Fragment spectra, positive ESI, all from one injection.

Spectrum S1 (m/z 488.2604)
low (0-5%): 327.191 [C16H27N2O5+] 267.134 256.129 [C11H18N3O4+] 253.118 [C12H17N2O4+] 240.123 185.092 [C8H13N2O3+] 157.097 138.055 [C7H8NO2+] 126.055 [C6H8NO2+] 98.096
mid (5-30%): 488.260 [C22H38N3O9+ precursor] 470.250 [C22H36N3O8+ (H2O lost)] 339.155 [C16H23N2O6+] 337.176 [C17H25N2O5+] 326.207 [C16H28N3O4+] 319.165 289.154 248.149 [C11H22NO5+] 239.103 [C11H15N2O4+] 211.144 [C11H19N2O2+] 183.149 [C10H19N2O+] 152.071 [C8H10NO2+] 116.071 [C5H10NO2+] 98.060 [C5H8NO+] 86.097 [C5H12N+]
high (30-100%): 452.239 [C22H34N3O7+ (2 H2O lost)] 434.229 [C22H32N3O6+ (3 H2O lost)] 404.218 [C21H30N3O5+ (CH8O4 lost)] 309.180 [C16H25N2O4+] 291.170 [C16H23N2O3+] 261.159 [C15H21N2O2+] 230.139 [C11H20NO4+] 213.123 [C10H17N2O3+] 212.128 [C11H18NO3+] 194.118 [C11H16NO2+] 164.107 [C10H14NO+]
Annotation?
Ion C22H38N3O9+, likely [M+H]+ of C22H37N3O9; structure open. Retention 1.4 min.
Chance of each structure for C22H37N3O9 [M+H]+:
  CC(C)CC(NCC(=O)C(O)C(O)C(O)CO)C(=O)N1CCCC1C(=O)N1CCCC1C(=O)O (in silico) (0.09)
  CCC(C)C(NCC(=O)C(O)C(O)C(O)CO)C(=O)N1CCCC1C(=O)N1CCCC1C(=O)O (in silico) (0.05)
  something else (0.86)

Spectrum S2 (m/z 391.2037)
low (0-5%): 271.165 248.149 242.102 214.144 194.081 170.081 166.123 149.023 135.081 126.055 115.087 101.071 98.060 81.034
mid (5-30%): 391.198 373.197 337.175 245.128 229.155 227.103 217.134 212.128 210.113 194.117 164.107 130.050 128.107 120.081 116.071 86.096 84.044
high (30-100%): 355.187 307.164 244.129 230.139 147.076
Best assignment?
By mass alone: 130.050 C5H8NO3+, 120.081 C8H10N+, 116.071 C5H10NO2+, 86.096 C5H12N+, 84.044 C4H6NO+. Retention 1.5 min.

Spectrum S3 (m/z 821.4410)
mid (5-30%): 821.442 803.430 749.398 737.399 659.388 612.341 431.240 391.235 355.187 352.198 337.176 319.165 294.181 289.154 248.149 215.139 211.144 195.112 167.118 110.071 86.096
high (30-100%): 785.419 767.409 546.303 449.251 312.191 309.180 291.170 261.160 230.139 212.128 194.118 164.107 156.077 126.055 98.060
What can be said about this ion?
Precursor loses 2 H2O to 785.419, 3 H2O to 767.409, C6H10O5 to 659.388. By mass alone: 86.096 C5H12N+. Retention 1.6 min.

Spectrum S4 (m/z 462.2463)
low (0-5%): 390.202 [C20H28N3O5+ (H8O4 lost)] 310.176 [C15H24N3O4+] 307.165 273.181 [C13H25N2O4+] 229.155 [C11H21N2O3+] 185.128 [C9H17N2O2+]
mid (5-30%): 426.224 [C20H32N3O7+ (2 H2O lost)] 408.213 [C20H30N3O6+ (3 H2O lost)] 329.170 [C15H25N2O6+] 311.159 [C15H23N2O5+] 301.175 [C14H25N2O5+] 293.149 275.139 265.155 [C14H21N2O3+] 255.170 [C13H23N2O3+] 247.144 [C14H19N2O2+] 237.160 [C13H21N2O2+] 230.138 [C11H20NO4+] 212.128 [C11H18NO3+] 206.102 [C8H16NO5+] 194.117 [C11H16NO2+] 170.081 [C8H12NO3+] 164.107 [C10H14NO+] 157.133 [C8H17N2O+] 154.086 [C8H12NO2+] 152.071 [C8H10NO2+] 147.077 [C5H11N2O3+] 122.060 [C7H8NO+] 99.055 [C4H7N2O+] 86.097 [C5H12N+]
high (30-100%): 378.203 [C19H28N3O5+ (CH8O4 lost)] 283.165 [C14H23N2O4+] 263.139 235.144 [C13H19N2O2+] 188.092 [C8H14NO4+] 116.071 [C5H10NO2+]
Annotation?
Ion C20H36N3O9+, likely [M+H]+ of C20H35N3O9; structure open. Retention 1.5 min.
Chance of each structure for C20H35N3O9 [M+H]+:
  CC(C)CC(NC(=O)C(C)NCC(=O)C(O)C(O)C(O)CO)C(=O)N1CCCC1C(=O)O (in silico) (0.07)
  CCC(C)C(NC(=O)C(C)NCC(=O)C(O)C(O)C(O)CO)C(=O)N1CCCC1C(=O)O (in silico) (0.05)
  something else (0.88)

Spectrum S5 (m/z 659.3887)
low (0-5%): 522.326 476.320 431.240 [C21H31N6O4+] 409.244 405.251 266.187 265.129 262.192 237.135 213.123 197.128 167.154
mid (5-30%): 641.378 [C32H49N8O6+ (H2O lost)] 546.304 [C26H40N7O6+] 504.317 391.234 363.239 352.198 [C16H26N5O4+] 308.196 294.181 [C15H24N3O3+] 290.186 [C16H24N3O2+] 255.145 215.139 [C10H19N2O3+] 211.144 [C11H19N2O2+] 195.113 [C10H15N2O2+] 169.134 [C9H17N2O+] 167.118 [C9H15N2O+] 126.055 [C6H8NO2+] 110.071 [C5H8N3+] 98.060 [C5H8NO+] 86.096 [C5H12N+]
high (30-100%): 659.388 [C32H51N8O7+ precursor] 449.251 312.191 183.149 [C10H19N2O+] 156.077 [C6H10N3O2+]
Best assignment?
Ion C32H51N8O7+, likely [M+H]+ of C32H50N8O7; structure open. Retention 1.5 min.
Chance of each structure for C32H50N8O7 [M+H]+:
  CC(C)CC(N)C(=O)N1CCCC1C(=O)N1CCCC1C(=O)N1CCCC1C(=O)NC(C(=O)NC(Cc1cnc[nH]1)C(=O)O)C(C)C (in silico) (0.08)
  CCC(C)C(N)C(=O)N1CCCC1C(=O)N1CCCC1C(=O)N1CCCC1C(=O)NC(C(=O)NC(Cc1cnc[nH]1)C(=O)O)C(C)C (in silico) (0.04)
  something else (0.88)

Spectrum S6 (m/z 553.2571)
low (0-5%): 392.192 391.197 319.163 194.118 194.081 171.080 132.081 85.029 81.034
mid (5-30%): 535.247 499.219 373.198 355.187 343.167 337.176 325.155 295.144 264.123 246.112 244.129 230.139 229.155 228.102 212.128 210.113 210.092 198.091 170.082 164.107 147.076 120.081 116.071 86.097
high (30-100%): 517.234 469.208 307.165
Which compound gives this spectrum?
Precursor loses H2O to 535.247, 2 H2O to 517.234, C12H20O10 to 229.155. By mass alone: 120.081 C8H10N+, 116.071 C5H10NO2+, 86.097 C5H12N+. Retention 1.5 min.

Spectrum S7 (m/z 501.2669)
low (0-5%): 340.199 323.171 300.191 270.145 260.160 245.125 242.150 229.155 [C11H21N2O3+] 228.135 227.114 214.155 202.082 [C7H12N3O4+] 197.128 196.145 183.149 183.113 [C9H15N2O2+] 166.087 155.118 141.066 [C6H9N2O2+] 131.081 130.050 129.066 113.071 84.044 83.060
mid (5-30%): 386.204 [C16H28N5O6+] 358.209 [C15H28N5O5+] 341.182 [C15H25N4O5+] 255.109 200.139 [C9H18N3O2+] 159.076 [C6H11N2O3+] 147.076 [C5H11N2O3+] 116.071 [C5H10NO2+] 86.097 [C5H12N+]
high (30-100%): 273.119 [C10H17N4O5+] 87.055 [C3H7N2O+]
Annotation?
Ion C21H37N6O8+, likely [M+H]+ of C21H36N6O8; structure open. Likely class: Polypeptides. This scan alone may not settle the call. Retention 1.6 min.

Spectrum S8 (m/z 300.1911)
low (0-5%): 282.180 187.108 185.128 [C9H17N2O2+] 183.149 156.077 132.102 110.071 98.060
mid (5-30%): 300.191 [C14H26N3O4+ precursor] 157.134 [C8H17N2O+] 86.096 [C5H12N+]
high (30-100%): 229.155 [C11H21N2O3+ (C3H5NO lost)] 169.097 [C8H13N2O2+] 141.102 [C7H13N2O+] 116.071 [C5H10NO2+]
Identity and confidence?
[M+H]+ of C14H25N3O4; a weak lead is Ala-Pro-Ile, CCC(C)C(NC(=O)C1CCCN1C(=O)C(C)N)C(=O)O or something close to it. Retention 1.4 min.
Chance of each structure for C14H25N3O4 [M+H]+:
  Ala-Pro-Ile, CCC(C)C(NC(=O)C1CCCN1C(=O)C(C)N)C(=O)O (0.29)
  Ala-Ile-Pro, CCC(C)C(NC(=O)C(C)N)C(=O)N1CCCC1C(=O)O (0.09)
  Ala-Pro-Leu, CC(C)CC(NC(=O)C1CCCN1C(=O)C(C)N)C(=O)O (0.06)
  Ala-Leu-Pro, CC(C)CC(NC(=O)C(C)N)C(=O)N1CCCC1C(=O)O (0.04)
  something else (0.52)

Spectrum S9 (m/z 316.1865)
low (0-5%): 316.184 [C14H26N3O5+ precursor] 199.180 185.092 128.107
mid (5-30%): 229.155 [C11H21N2O3+ (C3H5NO2 lost)] 201.123 [C9H17N2O3+] 157.097 [C7H13N2O2+] 87.055 [C3H7N2O+] 86.096 [C5H12N+]
high (30-100%): 173.128 [C8H17N2O2+] 116.071 [C5H10NO2+]
Identity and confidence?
Ion C14H26N3O5+, likely [M+H]+ of C14H25N3O5; structure open. Likely class: Carboxylic acids and derivatives. Retention 1.5 min.
Chance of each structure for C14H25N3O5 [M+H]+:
  Ser-Ile-Pro, CCC(C)C(NC(=O)C(N)CO)C(=O)N1CCCC1C(=O)O (0.22)
  Ser-Leu-Pro, CC(C)CC(NC(=O)C(N)CO)C(=O)N1CCCC1C(=O)O (0.17)
  something else (0.61)

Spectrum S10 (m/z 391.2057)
low (0-5%): 319.164 271.165 248.149 242.102 [C11H16NO5+] 194.118 [C11H16NO2+] 168.102 166.122 149.023 [C8H5O3+] 135.080 114.055 101.071 98.060 96.045 84.044 81.034 [C5H5O+]
mid (5-30%): 373.197 [C17H29N2O7+ (H2O lost)] 337.176 [C17H25N2O5+ (3 H2O lost)] 245.128 [C14H17N2O2+] 229.155 [C11H21N2O3+] 227.103 [C10H15N2O4+] 217.134 212.128 [C11H18NO3+] 210.113 [C11H16NO3+] 194.081 [C10H12NO3+] 170.081 [C8H12NO3+] 164.107 [C10H14NO+] 130.050 [C5H8NO3+] 128.107 [C7H14NO+] 120.081 [C8H10N+] 116.071 [C5H10NO2+] 86.097 [C5H12N+]
high (30-100%): 355.186 [C17H27N2O6+ (2 H2O lost)] 307.165 [C16H23N2O4+ (CH8O4 lost)] 244.129 230.139 [C11H20NO4+] 147.076 [C5H11N2O3+]
Which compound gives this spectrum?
Ion C17H31N2O8+, likely [M+H]+ of C17H30N2O8; structure open. Likely class: Carboxylic acids and derivatives. This scan alone may not settle the call. Retention 1.5 min.
Chance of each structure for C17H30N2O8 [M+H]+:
  CC(C)CC(NCC(=O)C(O)C(O)C(O)CO)C(=O)N1CCCC1C(=O)O (in silico) (0.12)
  something else (0.88)

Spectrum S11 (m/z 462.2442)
low (0-5%): 390.200 310.176 278.118 273.179 194.118 185.129 [C9H17N2O2+] 161.092
mid (5-30%): 426.223 [C20H32N3O7+ (2 H2O lost)] 408.213 [C20H30N3O6+ (3 H2O lost)] 329.170 [C15H25N2O6+] 311.160 [C15H23N2O5+] 301.175 [C14H25N2O5+] 293.149 275.138 265.155 [C14H21N2O3+] 255.170 [C13H23N2O3+] 247.145 [C14H19N2O2+] 237.160 [C13H21N2O2+] 230.139 [C11H20NO4+] 212.128 [C11H18NO3+] 206.103 [C8H16NO5+] 170.081 [C8H12NO3+] 164.107 [C10H14NO+] 157.134 [C8H17N2O+] 154.086 [C8H12NO2+] 152.071 [C8H10NO2+] 147.076 [C5H11N2O3+] 122.060 [C7H8NO+] 99.055 [C4H7N2O+] 86.097 [C5H12N+]
high (30-100%): 378.203 [C19H28N3O5+ (CH8O4 lost)] 283.165 [C14H23N2O4+] 263.139 235.144 [C13H19N2O2+] 188.092 [C8H14NO4+] 116.071 [C5H10NO2+]
Annotation?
Ion C20H36N3O9+, likely [M+H]+ of C20H35N3O9; structure open. Retention 1.6 min.
Chance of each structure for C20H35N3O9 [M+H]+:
  CC(C)CC(NC(=O)C(C)NCC(=O)C(O)C(O)C(O)CO)C(=O)N1CCCC1C(=O)O (in silico) (0.07)
  CCC(C)C(NC(=O)C(C)NCC(=O)C(O)C(O)C(O)CO)C(=O)N1CCCC1C(=O)O (in silico) (0.05)
  something else (0.88)

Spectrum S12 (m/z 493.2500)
mid (5-30%): 450.253 409.214 393.714 373.207 370.206 369.705 297.180 [C15H25N2O4+] 294.152 283.165 [C14H23N2O4+] 280.137 279.133 266.158 265.155 [C14H21N2O3+] 261.160 [C15H21N2O2+] 241.155 [C12H21N2O3+] 229.155 [C11H21N2O3+] 227.140 [C11H19N2O3+] 212.127 [C11H18NO3+] 199.144 [C10H19N2O2+] 198.113 [C10H16NO3+] 194.118 [C11H16NO2+] 186.124 [C8H16N3O2+] 171.150 [C9H19N2O+] 164.107 [C10H14NO+] 133.061 [C4H9N2O3+] 116.071 [C5H10NO2+] 102.055 [C4H8NO2+] 87.055 [C3H7N2O+] 86.060 [C4H8NO+] 85.029 [C4H5O2+]
high (30-100%): 213.160 [C11H21N2O2+] 156.077 [C6H10N3O2+] 147.076 [C5H11N2O3+] 114.091 [C6H12NO+] 110.071 [C5H8N3+] 86.097 [C5H12N+]
Identity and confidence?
Tentative composition C20H37N4O10+. This scan alone may not settle the call. Retention 1.5 min.

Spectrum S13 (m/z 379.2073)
low (0-5%): 315.192 266.110 235.144 [C13H19N2O2+] 235.119 208.108 207.124 181.097 180.114 168.102 158.081 135.080 122.060 115.087 108.044 104.071 97.029 96.045 85.028 84.045 83.060 81.034 [C5H5O+]
mid (5-30%): 361.197 [C16H29N2O7+ (H2O lost)] 325.175 [C16H25N2O5+ (3 H2O lost)] 230.139 [C11H20NO4+] 230.103 [C10H16NO5+] 217.155 [C10H21N2O3+] 212.128 [C11H18NO3+] 196.133 [C11H18NO2+] 194.117 [C11H16NO2+] 182.081 [C9H12NO3+] 164.107 [C10H14NO+] 116.071 [C5H10NO2+] 110.071 86.097 [C5H12N+]
high (30-100%): 343.187 [C16H27N2O6+ (2 H2O lost)] 295.165 [C15H23N2O4+ (CH8O4 lost)]
Annotation?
Tentative composition C16H31N2O8+. Retention 1.4 min.

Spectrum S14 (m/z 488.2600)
low (0-5%): 327.191 [C16H27N2O5+] 295.164 [C15H23N2O4+] 253.118 [C12H17N2O4+] 244.129 [C10H18N3O4+] 216.122 147.076 126.055 [C6H8NO2+] 98.096 81.034
mid (5-30%): 488.260 [C22H38N3O9+ precursor] 470.250 [C22H36N3O8+ (H2O lost)] 339.155 [C16H23N2O6+] 337.175 [C17H25N2O5+] 326.207 [C16H28N3O4+] 319.165 289.154 248.149 [C11H22NO5+] 239.103 [C11H15N2O4+] 211.144 [C11H19N2O2+] 183.149 [C10H19N2O+] 152.071 [C8H10NO2+] 138.055 [C7H8NO2+] 116.071 [C5H10NO2+] 98.060 [C5H8NO+] 86.096 [C5H12N+]
high (30-100%): 452.239 [C22H34N3O7+ (2 H2O lost)] 434.229 [C22H32N3O6+ (3 H2O lost)] 404.218 [C21H30N3O5+ (CH8O4 lost)] 309.180 [C16H25N2O4+] 291.170 [C16H23N2O3+] 261.159 [C15H21N2O2+] 230.139 [C11H20NO4+] 213.123 [C10H17N2O3+] 212.128 [C11H18NO3+] 194.118 [C11H16NO2+] 164.107 [C10H14NO+]
What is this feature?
Ion C22H38N3O9+, likely [M+H]+ of C22H37N3O9; structure open. Retention 1.5 min.
Chance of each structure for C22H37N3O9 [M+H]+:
  CC(C)CC(NCC(=O)C(O)C(O)C(O)CO)C(=O)N1CCCC1C(=O)N1CCCC1C(=O)O (in silico) (0.09)
  CCC(C)C(NCC(=O)C(O)C(O)C(O)CO)C(=O)N1CCCC1C(=O)N1CCCC1C(=O)O (in silico) (0.05)
  something else (0.86)

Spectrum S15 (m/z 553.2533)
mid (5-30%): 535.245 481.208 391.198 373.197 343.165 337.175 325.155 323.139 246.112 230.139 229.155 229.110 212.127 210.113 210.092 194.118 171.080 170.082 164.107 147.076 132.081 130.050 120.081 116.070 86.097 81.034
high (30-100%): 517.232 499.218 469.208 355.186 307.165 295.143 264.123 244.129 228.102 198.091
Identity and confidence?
Precursor loses H2O to 535.245, 2 H2O to 517.232. By mass alone: 147.076 C5H11N2O3+, 132.081 C9H10N+, 130.050 C5H8NO3+, 120.081 C8H10N+, 116.070 C5H10NO2+, 86.097 C5H12N+. Formula candidates: C30H37N2O8+ (score 0.22, explains 100%). Retention 1.5 min.

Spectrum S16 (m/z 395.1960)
low (0-5%): 271.109 213.087 202.119 186.087 169.133 97.028 [C5H5O2+] 83.060 [C4H7N2+]
mid (5-30%): 317.113 311.158 277.118 [C14H17N2O4+] 276.134 239.139 [C12H19N2O3+] 231.113 [C13H15N2O2+] 229.155 [C11H21N2O3+] 215.139 [C10H19N2O3+] 212.103 211.144 [C11H19N2O2+] 187.144 [C9H19N2O2+] 178.050 [C9H8NO3+] 166.086 [C9H12NO2+] 140.070 [C7H10NO2+] 120.081 [C8H10N+] 101.071 [C4H9N2O+] 86.097 [C5H12N+] 86.060 [C4H8NO+] 85.029 [C4H5O2+] 84.045 [C4H6NO+]
high (30-100%): 275.160 257.149 [C12H21N2O4+] 233.150 230.113 195.076 [C9H11N2O3+] 132.102 [C6H14NO2+] 119.082 [C4H11N2O2+] 116.071 [C5H10NO2+] 98.060 [C5H8NO+]
Identity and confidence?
Tentative composition C23H27N2O4+. The call may need more than this one scan. Retention 1.5 min.

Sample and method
Source: Zea mays, Bacillus subtilis
Mass spectrometer: Q-Exactive
Preparation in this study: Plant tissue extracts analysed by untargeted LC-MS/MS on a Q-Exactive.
Time: time point T2
Material: seed
Dataset: Corn Time Laps II
